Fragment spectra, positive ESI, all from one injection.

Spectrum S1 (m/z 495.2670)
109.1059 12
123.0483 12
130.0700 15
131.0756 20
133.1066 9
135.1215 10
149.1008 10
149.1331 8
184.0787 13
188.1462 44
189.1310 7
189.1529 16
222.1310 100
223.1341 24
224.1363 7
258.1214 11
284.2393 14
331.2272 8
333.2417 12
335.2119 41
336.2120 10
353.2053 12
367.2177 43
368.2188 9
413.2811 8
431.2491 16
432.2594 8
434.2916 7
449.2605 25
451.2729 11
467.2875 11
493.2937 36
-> Precursor loses CH2O2 to 449.2605, CH2O2 + H2O to 431.2491. Elutes at 6.5 min.

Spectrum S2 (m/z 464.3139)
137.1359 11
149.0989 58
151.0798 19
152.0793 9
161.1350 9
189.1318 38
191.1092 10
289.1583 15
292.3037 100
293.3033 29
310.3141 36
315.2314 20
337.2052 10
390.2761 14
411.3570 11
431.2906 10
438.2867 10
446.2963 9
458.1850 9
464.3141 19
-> Tentatively the lipid LPE O-18:2 (C23H46NO6P, [M+H]+). Confidence 0.70. Elutes at 6.9 min.
Peak formulas, by exact mass: 161.1350 C12H17+; 191.1092 C12H15O2+; 289.1583 C14H26O4P+ (loss of C9H21NO2); 292.3037 C20H38N+ (loss of C3H9O6P); 310.3141 C20H40NO+ (loss of C3H7O5P); 315.2314 C21H31O2+ (loss of C2H16NO4P); 390.2761 C20H41NO4P+ (loss of C3H6O2); 464.3141 C23H47NO6P+ precursor

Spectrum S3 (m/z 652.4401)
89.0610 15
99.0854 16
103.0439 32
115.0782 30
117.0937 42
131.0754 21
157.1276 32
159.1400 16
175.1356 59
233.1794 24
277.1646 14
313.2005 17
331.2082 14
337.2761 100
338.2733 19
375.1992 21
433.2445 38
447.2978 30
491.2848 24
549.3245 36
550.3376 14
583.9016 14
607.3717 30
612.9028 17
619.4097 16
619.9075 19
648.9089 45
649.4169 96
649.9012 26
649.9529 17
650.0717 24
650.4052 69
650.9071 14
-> No annotation. Elutes at 8.2 min.

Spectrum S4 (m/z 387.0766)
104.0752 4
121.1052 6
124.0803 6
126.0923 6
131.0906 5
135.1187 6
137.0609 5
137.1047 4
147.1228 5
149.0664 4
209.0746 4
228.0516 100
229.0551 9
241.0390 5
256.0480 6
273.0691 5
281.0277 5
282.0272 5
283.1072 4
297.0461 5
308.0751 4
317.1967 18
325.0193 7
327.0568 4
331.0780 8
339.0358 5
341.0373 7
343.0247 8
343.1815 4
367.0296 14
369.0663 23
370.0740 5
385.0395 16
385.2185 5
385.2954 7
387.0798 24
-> Precursor loses H2O to 369.0663. Elutes at 4.4 min.

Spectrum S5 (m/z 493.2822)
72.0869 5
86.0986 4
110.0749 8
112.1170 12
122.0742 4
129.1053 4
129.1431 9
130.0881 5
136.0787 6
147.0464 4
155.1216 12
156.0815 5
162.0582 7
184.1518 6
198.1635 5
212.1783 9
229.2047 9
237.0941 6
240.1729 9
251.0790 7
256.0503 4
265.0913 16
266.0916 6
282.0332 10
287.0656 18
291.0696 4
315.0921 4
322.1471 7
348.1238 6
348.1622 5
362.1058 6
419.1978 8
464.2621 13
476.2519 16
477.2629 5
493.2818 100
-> Best ion formula, uncertain: C28H37N4O4+. A better scan would help confirm this. Elutes at 2.9 min.

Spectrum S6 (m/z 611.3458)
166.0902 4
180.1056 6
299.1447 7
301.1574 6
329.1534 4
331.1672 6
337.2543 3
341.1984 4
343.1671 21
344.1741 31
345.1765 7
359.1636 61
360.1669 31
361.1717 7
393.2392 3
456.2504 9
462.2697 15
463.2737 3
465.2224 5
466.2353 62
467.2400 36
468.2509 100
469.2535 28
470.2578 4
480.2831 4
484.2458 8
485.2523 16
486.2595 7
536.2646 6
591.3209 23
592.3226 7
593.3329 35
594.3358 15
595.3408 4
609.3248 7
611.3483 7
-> Best ion formula, uncertain: C33H47N4O7+. The call may need more than this one scan. Confidence 0.57. Elutes at 4.2 min.
Peak formulas, by exact mass: 299.1447 C22H19O+; 301.1574 C17H21N2O3+; 331.1672 C18H23N2O4+; 343.1671 C19H23N2O4+; 344.1741 C16H26NO7+; 456.2504 C25H34N3O5+ (loss of C8H13NO2); 465.2224 C30H29N2O3+ (loss of C3H18N2O4); 466.2353 C26H32N3O5+ (loss of C7H15NO2); 467.2400 C30H31N2O3+ (loss of C3H16N2O4); 468.2509 C26H34N3O5+ (loss of C7H13NO2); 484.2458 C26H34N3O6+ (loss of C7H13NO); 485.2523 C28H37O7+ (loss of C5H10N4); 486.2595 C26H36N3O6+ (loss of C7H11NO); 536.2646 C31H38NO7+ (loss of C2H9N3); 593.3329 C33H45N4O6+ (loss of H2O); 611.3483 C33H47N4O7+ precursor

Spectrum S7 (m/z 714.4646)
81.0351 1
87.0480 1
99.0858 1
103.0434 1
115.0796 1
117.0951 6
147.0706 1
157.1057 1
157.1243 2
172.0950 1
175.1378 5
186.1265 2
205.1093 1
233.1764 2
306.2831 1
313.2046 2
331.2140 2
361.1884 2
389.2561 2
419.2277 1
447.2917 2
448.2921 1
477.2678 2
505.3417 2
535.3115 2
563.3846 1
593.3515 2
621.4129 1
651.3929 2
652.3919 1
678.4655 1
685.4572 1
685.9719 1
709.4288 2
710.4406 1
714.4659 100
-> Unknown. Elutes at 8.3 min.

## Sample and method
Source: Mus musculus
Acquired on: impact
Run details: material: feces; method: LC-MS C18 positive ESI, maXis Impact; infection phase: post; time: day 28 post-infection; latitude and longitude as deposited: 32.84 N, 117.26 W; health: Chagas disease (infected); treatment: Trypanosoma cruzi infection (CL+Luc); extract: 50% methanol
